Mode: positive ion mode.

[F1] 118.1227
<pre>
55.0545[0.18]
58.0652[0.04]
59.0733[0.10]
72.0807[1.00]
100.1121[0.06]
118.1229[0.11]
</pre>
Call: [M+H]+ of C6H15NO, probably N,N-Diethylethanolamine, CCN(CC)CCO. Class: Organonitrogen compounds. RT 1.0 min.
Assigned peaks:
- 118.1229: C6H16NO+ precursor
- 100.1121: C6H14N+ (loss of H2O)
- 72.0807: C4H10N+ (loss of C2H6O)
- 58.0652: C3H8N+ (loss of C3H8O)
- 55.0545: C4H7+ (loss of C2H9NO)
Candidates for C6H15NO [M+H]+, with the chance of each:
- 78% N,N-Diethylethanolamine, CCN(CC)CCO
- 22% none of these

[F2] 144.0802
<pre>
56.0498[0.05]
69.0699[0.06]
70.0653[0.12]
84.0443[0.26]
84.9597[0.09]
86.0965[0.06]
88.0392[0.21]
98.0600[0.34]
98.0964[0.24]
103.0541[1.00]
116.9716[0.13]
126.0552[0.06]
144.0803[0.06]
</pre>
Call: Best ion formula, uncertain: C10H10N+. RT 1.6 min.

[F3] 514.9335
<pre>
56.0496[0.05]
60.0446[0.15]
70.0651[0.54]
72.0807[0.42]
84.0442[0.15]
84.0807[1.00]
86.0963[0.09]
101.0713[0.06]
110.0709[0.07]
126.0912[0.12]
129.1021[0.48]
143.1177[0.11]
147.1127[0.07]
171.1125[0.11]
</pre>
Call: Fragments with one fitting formula: 171.1125 C8H15N2O2+, 147.1127 C6H15N2O2+, 143.1177 C7H15N2O+, 129.1021 C6H13N2O+, 126.0912 C7H12NO+, 110.0709 C5H8N3+, 101.0713 C4H9N2O+, 86.0963 C5H12N+, 84.0807 C5H10N+, 84.0442 C4H6NO+, 72.0807 C4H10N+, 70.0651 C4H8N+, 60.0446 C2H6NO+, 56.0496 C3H6N+. RT 3.1 min.

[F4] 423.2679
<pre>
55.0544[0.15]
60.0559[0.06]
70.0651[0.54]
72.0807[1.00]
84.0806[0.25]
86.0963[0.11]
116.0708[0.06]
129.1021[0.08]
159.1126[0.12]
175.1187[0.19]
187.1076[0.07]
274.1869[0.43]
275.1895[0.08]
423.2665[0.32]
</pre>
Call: Fragments with one fitting formula: 159.1126 C7H15N2O2+, 129.1021 C6H13N2O+, 116.0708 C5H10NO2+, 86.0963 C5H12N+, 84.0806 C5H10N+, 72.0807 C4H10N+, 70.0651 C4H8N+, 55.0544 C4H7+. RT 3.2 min.

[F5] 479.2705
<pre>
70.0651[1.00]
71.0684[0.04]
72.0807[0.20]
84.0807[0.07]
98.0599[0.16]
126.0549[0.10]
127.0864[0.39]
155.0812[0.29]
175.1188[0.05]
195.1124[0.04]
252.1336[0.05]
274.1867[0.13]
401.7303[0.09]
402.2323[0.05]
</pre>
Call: Fragments with one fitting formula: 155.0812 C7H11N2O2+, 127.0864 C6H11N2O+, 126.0549 C6H8NO2+, 98.0599 C5H8NO+, 84.0807 C5H10N+, 72.0807 C4H10N+, 70.0651 C4H8N+. Formula candidates: C20H39N4O9+ 0.09. RT 3.2 min.

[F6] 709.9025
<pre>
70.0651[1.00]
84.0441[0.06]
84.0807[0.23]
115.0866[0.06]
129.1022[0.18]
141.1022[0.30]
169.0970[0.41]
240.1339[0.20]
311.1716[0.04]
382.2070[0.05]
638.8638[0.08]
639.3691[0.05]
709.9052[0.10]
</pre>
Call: Fragments with one fitting formula: 169.0970 C8H13N2O2+, 141.1022 C7H13N2O+, 129.1022 C6H13N2O+, 115.0866 C5H11N2O+, 84.0807 C5H10N+, 84.0441 C4H6NO+, 70.0651 C4H8N+. RT 3.3 min.

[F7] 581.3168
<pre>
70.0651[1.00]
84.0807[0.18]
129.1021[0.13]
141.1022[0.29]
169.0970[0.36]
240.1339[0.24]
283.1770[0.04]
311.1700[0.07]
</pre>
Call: Fragments with one fitting formula: 169.0970 C8H13N2O2+, 141.1022 C7H13N2O+, 129.1021 C6H13N2O+, 84.0807 C5H10N+, 70.0651 C4H8N+. Formula candidates: C28H45N4O9+ 0.19. RT 3.4 min.

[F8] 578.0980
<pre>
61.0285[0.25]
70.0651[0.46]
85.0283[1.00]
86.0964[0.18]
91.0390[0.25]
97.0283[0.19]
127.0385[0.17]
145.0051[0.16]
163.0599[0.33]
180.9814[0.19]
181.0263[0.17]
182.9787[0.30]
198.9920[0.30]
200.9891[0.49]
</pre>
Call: Fragments with one fitting formula: 163.0599 C6H11O5+, 127.0385 C6H7O3+, 97.0283 C5H5O2+, 91.0390 C3H7O3+, 86.0964 C5H12N+, 85.0283 C4H5O2+, 70.0651 C4H8N+, 61.0285 C2H5O2+. RT 3.6 min.

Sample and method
Organism or sample type: Mus musculus
MS platform: Q Exactive
Preparation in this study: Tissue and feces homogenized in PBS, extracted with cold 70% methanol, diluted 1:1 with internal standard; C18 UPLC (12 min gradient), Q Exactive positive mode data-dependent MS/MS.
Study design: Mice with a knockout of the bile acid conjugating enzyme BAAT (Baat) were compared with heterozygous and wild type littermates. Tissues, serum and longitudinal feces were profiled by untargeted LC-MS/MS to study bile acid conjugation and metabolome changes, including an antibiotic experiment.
Material: ileum
Extract: 70% methanol
Project: BAAT knockout mouse metabolome
